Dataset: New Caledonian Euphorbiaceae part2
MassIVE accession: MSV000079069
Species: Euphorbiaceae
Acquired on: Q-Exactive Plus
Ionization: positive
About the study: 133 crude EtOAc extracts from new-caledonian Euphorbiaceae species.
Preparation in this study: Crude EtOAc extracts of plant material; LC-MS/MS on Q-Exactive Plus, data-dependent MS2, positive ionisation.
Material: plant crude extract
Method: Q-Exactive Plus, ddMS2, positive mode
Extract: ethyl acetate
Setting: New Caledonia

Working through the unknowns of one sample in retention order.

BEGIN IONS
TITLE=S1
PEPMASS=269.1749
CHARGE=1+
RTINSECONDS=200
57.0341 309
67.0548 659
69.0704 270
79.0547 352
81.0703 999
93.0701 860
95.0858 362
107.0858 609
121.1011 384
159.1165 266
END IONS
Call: Fragments with one fitting formula: 107.0858 C8H11+, 95.0858 C7H11+, 93.0701 C7H9+, 81.0703 C6H9+, 79.0547 C6H7+, 69.0704 C5H9+, 67.0548 C5H7+, 57.0341 C3H5O+.

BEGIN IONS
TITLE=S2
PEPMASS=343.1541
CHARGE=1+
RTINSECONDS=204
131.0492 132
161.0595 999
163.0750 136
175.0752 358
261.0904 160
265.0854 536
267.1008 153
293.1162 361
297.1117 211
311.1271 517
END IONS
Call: No annotation.

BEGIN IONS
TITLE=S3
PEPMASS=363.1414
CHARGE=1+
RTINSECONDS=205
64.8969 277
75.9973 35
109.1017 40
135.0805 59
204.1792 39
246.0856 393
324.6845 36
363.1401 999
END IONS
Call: Fragments with one fitting formula: 135.0805 C9H11O+, 109.1017 C8H13+.

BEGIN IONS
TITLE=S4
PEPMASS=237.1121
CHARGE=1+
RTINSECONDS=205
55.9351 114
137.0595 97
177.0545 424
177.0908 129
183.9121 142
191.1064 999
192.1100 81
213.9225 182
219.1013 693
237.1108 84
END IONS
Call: No confident match or formula.

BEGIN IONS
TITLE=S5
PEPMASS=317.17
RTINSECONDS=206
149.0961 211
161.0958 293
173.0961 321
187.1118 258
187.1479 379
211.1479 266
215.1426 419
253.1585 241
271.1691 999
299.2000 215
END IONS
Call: Fragments with one fitting formula: 149.0961 C10H13O+.

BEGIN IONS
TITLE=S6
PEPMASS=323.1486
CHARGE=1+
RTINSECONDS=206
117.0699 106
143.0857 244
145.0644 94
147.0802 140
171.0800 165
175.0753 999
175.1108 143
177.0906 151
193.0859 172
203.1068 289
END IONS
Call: Fragments with one fitting formula: 143.0857 C11H11+, 117.0699 C9H9+.

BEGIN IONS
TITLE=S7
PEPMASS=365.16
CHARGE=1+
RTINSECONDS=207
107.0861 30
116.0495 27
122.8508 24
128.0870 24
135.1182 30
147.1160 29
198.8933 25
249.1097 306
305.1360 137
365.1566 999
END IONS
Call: Fragments with one fitting formula: 116.0495 C8H6N+, 107.0861 C8H11+.

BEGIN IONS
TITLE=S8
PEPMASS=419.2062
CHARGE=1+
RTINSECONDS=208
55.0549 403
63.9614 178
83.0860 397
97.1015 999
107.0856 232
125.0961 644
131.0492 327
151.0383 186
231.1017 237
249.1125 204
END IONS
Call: Fragments with one fitting formula: 125.0961 C8H13O+, 107.0856 C8H11+, 97.1015 C7H13+, 83.0860 C6H11+, 55.0549 C4H7+.
